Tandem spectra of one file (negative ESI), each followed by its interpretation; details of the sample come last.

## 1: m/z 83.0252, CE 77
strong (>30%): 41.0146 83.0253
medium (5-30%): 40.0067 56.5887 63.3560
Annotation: C3H3N2O-; most likely C3H4N2O as [M-H]-. No structure assigned. Retention 5.2 min.
Candidates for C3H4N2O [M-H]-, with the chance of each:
  N-cyanoacetamide, CC(=O)NC#N: 45%
  something else: 55%

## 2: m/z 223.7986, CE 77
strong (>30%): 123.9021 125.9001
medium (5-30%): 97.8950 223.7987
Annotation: Likely inorganic or metal-containing ion. A better scan would help confirm this. Retention 5.2 min.

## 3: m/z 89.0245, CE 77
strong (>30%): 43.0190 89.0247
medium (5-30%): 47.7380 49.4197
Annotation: The ion is C3H5O3-. A better scan would help confirm this. Retention 5.2 min.
Fragment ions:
  43.0190: C2H3O- (loss of CH2O2)
  89.0247: C3H5O3- (precursor)

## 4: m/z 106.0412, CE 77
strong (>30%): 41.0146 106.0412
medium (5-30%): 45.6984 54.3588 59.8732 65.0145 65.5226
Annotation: C5H4N3-; most likely C5H5N3 as [M-H]-. No structure assigned. Retention 5.2 min.
Fragment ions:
  65.0145: C3HN2- (loss of C2H3N)
  106.0412: C5H4N3- (precursor)
Candidates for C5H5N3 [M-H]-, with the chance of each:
  5-ethynyl-1H-imidazol-2-amine, C#Cc1cnc(N)[nH]1: 11%
  CC(CC#N)=NC#N (in silico): 4%
  something else: 85%

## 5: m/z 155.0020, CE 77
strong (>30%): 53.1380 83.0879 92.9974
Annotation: Best ion formula, uncertain: C3H7O5S-. Another ion of the same compound would help confirm this. Much of the strong signal is not assigned to this ion. Retention 5.2 min.

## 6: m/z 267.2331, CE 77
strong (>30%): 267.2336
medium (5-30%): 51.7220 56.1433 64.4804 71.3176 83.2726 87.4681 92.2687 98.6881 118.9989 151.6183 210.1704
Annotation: Best ion formula, uncertain: C17H31O2-. A better scan would help confirm this. Retention 5.2 min.

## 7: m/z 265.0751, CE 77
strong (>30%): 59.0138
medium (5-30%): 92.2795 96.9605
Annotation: C10H17O6S-; most likely C10H18O6S as [M-H]-. No structure assigned. A better scan would help confirm this. Retention 5.2 min.
Fragment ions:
  59.0138: C2H3O2-
  96.9605: HO4S- (loss of C10H16O2)

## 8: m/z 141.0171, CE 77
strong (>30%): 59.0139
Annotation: Best ion formula, uncertain: C4H6NaO4-. Another ion of the same compound would help confirm this. Retention 5.2 min.
Fragment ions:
  59.0139: C2H3O2- (loss of C2H3NaO2)

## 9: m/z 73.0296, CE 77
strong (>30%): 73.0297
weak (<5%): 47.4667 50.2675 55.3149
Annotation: The ion is C3H5O2-. A better scan would help confirm this. Retention 5.2 min.

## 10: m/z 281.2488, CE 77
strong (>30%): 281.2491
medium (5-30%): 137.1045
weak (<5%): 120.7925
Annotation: The ion is C18H33O2-. A better scan would help confirm this. Retention 5.2 min.

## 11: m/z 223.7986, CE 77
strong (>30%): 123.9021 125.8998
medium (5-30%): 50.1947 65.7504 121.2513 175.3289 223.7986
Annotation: Likely inorganic or metal-containing ion. A better scan would help confirm this. Retention 5.3 min.

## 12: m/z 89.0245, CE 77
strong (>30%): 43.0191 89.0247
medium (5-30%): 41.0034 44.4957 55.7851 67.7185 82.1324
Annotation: The ion is C3H5O3-. Retention 5.3 min.
Fragment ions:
  41.0034: C2HO- (loss of CH4O2)
  43.0191: C2H3O- (loss of CH2O2)
  89.0247: C3H5O3- (precursor)

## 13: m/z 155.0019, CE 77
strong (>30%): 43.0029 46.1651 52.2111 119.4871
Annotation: Best ion formula, uncertain: C3H7O5S-. Another ion of the same compound would help confirm this. Much of the strong signal is not assigned to this ion. Retention 5.3 min.

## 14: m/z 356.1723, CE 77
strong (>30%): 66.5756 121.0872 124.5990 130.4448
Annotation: Best ion formula, uncertain: C17H26NO7-. A better scan would help confirm this. Much of the strong signal is not assigned to this ion. Retention 5.3 min.

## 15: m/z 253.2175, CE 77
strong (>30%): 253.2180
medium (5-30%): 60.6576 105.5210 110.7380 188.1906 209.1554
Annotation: The ion is C16H29O2-. A better scan would help confirm this. Retention 5.3 min.

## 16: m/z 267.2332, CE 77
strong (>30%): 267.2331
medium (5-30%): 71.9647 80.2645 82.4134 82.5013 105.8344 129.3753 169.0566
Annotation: Best ion formula, uncertain: C17H31O2-. A better scan would help confirm this. Retention 5.3 min.

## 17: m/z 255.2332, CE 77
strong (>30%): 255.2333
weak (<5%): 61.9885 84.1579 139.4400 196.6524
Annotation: The ion is C16H31O2-. A better scan would help confirm this. Retention 5.3 min.

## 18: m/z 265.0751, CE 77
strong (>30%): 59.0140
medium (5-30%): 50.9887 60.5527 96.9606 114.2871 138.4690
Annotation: C10H17O6S-; most likely C10H18O6S as [M-H]-. No structure assigned. Retention 5.3 min.
Fragment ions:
  59.0140: C2H3O2-
  96.9606: HO4S- (loss of C10H16O2)

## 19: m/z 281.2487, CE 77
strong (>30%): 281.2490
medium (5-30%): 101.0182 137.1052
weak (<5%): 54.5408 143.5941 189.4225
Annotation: The ion is C18H33O2-. A better scan would help confirm this. Retention 5.3 min.

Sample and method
Acquired on: Thermo Orbitrap Exploris 240
Run type: pooled QC
Sample: material: Bacterial cells
Dataset: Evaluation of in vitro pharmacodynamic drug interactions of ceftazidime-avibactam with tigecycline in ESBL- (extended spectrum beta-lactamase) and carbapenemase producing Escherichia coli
